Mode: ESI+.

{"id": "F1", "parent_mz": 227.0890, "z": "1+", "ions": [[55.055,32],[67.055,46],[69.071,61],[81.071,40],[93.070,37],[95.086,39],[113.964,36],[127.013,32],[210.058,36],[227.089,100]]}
Low-mass fragments fit 95.086 C7H11+, 81.071 C6H9+, 69.071 C5H9+, 67.055 C5H7+, 55.055 C4H7+. No confident formula. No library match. It comes off at 0.9 min.

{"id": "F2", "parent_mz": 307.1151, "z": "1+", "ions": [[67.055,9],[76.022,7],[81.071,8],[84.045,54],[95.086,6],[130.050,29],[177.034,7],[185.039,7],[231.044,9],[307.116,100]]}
Low-mass fragments fit 130.050 C5H8NO3+, 95.086 C7H11+, 84.045 C4H6NO+, 81.071 C6H9+, 67.055 C5H7+. No confident formula. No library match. It comes off at 1.3 min.

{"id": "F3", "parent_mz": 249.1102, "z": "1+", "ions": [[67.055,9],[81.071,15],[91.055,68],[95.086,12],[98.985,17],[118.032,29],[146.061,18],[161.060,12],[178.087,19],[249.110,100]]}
Low-mass fragments fit 95.086 C7H11+, 91.055 C7H7+, 81.071 C6H9+, 67.055 C5H7+. No confident formula. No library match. It comes off at 2.0 min.

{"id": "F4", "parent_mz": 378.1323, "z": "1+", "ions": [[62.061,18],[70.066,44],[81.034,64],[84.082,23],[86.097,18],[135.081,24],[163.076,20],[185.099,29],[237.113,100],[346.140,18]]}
Ranked ion formulas (unconfirmed): C14H24N3O7S+, score 0.61. The first would be C14H23N3O7S as [M+H]+. Under C14H24N3O7S+: peaks explained: 237.113 C13H17O4+, 163.076 C10H11O2+, 135.081 C9H11O+, 86.097 C5H12N+, 84.082 C5H10N+, 81.034 C5H5O+, 70.066 C4H8N+, 62.061 C2H8NO+. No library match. It comes off at 2.1 min.

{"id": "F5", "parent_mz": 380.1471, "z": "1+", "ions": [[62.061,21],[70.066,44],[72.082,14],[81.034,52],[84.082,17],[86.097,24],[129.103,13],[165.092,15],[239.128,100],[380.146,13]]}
Best ion formula, uncertain: C20H23NNaO5+. Estimated probability 0.52. It comes off at 2.2 min.
Peaks:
  380.146 precursor
  239.128 C13H19O4+
  165.092 C10H13O2+
  86.097 C5H12N+
  84.082 C5H10N+
  81.034 C5H5O+
  72.082 C4H10N+
  70.066 C4H8N+
  62.061 C2H8NO+

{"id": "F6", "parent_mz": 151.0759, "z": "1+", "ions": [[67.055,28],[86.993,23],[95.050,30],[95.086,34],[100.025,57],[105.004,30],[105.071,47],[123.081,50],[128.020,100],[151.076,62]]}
The ion is C9H11O2+. Estimated probability 1.00. It comes off at 2.3 min.
Peaks:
  151.076 precursor
  123.081 C8H11O+ (loss of CO)
  105.071 C8H9+ (loss of CH2O2)
  95.086 C7H11+ (loss of C2O2)
  95.050 C6H7O+ (loss of C3H4O)
  67.055 C5H7+ (loss of C4H4O2)

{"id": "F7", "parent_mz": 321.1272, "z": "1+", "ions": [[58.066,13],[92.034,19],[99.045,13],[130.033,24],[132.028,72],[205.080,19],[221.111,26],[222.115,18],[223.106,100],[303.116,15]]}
Low-mass fragments fit 99.045 C5H7O2+, 58.066 C3H8N+. No confident formula. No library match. It comes off at 2.4 min.

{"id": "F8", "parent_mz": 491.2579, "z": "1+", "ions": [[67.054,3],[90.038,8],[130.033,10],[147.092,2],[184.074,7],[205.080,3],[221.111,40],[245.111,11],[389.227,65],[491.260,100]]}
Ranked ion formulas (unconfirmed): C26H39N2O5S+, score 0.74. Under C26H39N2O5S+: fragment formulas: 389.227 C22H33N2O2S+, 245.111 C14H17N2S+, 221.111 C12H17N2S+, 130.033 C5H8NOS+, 90.038 C3H8NS+. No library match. It comes off at 2.7 min.

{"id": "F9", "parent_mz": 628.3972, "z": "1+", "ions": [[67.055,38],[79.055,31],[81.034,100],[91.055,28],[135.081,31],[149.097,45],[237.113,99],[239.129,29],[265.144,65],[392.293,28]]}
Ranked ion formulas (unconfirmed): C33H59NO8P+, score 0.50. The first would be C33H58NO8P as [M+H]+. Under C33H59NO8P+: assigned ions: 392.293 C20H43NO4P+, 265.144 C15H21O4+, 239.129 C13H19O4+, 237.113 C13H17O4+, 149.097 C10H13O+, 135.081 C9H11O+, 91.055 C7H7+, 81.034 C5H5O+, 79.055 C6H7+, 67.055 C5H7+. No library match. It comes off at 3.2 min.

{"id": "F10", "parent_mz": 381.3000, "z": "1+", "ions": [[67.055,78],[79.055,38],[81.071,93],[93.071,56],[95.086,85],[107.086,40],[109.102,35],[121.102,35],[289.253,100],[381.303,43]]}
Ion C23H41O4+, likely [M+H]+ of C23H40O4; structure open. Estimated probability 0.97. It comes off at 3.2 min.
Peaks:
  381.303 precursor
  289.253 C20H33O+ (loss of C3H8O3)
  121.102 C9H13+
  109.102 C8H13+
  107.086 C8H11+
  95.086 C7H11+
  93.071 C7H9+
  81.071 C6H9+
  79.055 C6H7+
  67.055 C5H7+

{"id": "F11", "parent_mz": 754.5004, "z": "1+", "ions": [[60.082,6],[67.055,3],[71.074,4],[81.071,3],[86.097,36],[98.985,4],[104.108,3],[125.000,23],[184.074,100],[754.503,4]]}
Low-mass fragments fit 86.097 C5H12N+, 60.082 C3H10N+. No confident formula. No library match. It comes off at 3.3 min.

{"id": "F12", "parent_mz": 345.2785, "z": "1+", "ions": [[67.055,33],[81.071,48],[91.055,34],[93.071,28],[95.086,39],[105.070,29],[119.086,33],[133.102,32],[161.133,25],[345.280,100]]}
Tentatively the lipid FA 22:4;O methyl ester (C23H38O3, [M+H-H2O]+). Estimated probability 0.58. It comes off at 3.5 min.
Peaks:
  345.280 precursor
  161.133 C12H17+
  133.102 C10H13+
  119.086 C9H11+
  105.070 C8H9+
  95.086 C7H11+
  93.071 C7H9+
  91.055 C7H7+
  81.071 C6H9+
  67.055 C5H7+

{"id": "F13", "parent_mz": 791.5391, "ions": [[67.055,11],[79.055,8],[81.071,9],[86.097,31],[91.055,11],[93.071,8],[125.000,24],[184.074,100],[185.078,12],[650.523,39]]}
Best ion formula, uncertain: C45H77NO8P+. What was isolated is the M+1 isotope of that ion. Estimated probability 0.84. It comes off at 3.9 min.

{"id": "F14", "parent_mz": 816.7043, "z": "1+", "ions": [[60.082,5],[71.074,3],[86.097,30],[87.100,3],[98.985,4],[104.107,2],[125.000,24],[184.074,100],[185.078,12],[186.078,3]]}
Tentatively the lipid SM 42:1;O2 (C47H95N2O6P, [M+H]+). What was isolated is the M+1 isotope of that ion. Estimated probability 0.59. It comes off at 4.8 min.

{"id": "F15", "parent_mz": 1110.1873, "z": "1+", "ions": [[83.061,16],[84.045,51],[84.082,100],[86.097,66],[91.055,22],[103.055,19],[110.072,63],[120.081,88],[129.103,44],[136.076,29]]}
Low-mass fragments fit 120.081 C8H10N+, 110.072 C5H8N3+, 103.055 C8H7+, 91.055 C7H7+, 86.097 C5H12N+, 84.082 C5H10N+, 84.045 C4H6NO+, 83.061 C4H7N2+. No confident formula. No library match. It comes off at 6.0 min.

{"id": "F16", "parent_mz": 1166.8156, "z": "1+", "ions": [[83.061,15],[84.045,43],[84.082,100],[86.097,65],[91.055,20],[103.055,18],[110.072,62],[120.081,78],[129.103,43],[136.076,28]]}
Low-mass fragments fit 120.081 C8H10N+, 110.072 C5H8N3+, 103.055 C8H7+, 91.055 C7H7+, 86.097 C5H12N+, 84.082 C5H10N+, 84.045 C4H6NO+, 83.061 C4H7N2+. No confident formula. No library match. It comes off at 6.1 min.

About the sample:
Organism or sample type: Mus musculus
Instrument: Q Exactive Plus
Latitude and longitude as deposited: 35.19 N, 97.44 W
Treatment: influenza A virus infection
Health: influenza
Material: lung tissue
Extract: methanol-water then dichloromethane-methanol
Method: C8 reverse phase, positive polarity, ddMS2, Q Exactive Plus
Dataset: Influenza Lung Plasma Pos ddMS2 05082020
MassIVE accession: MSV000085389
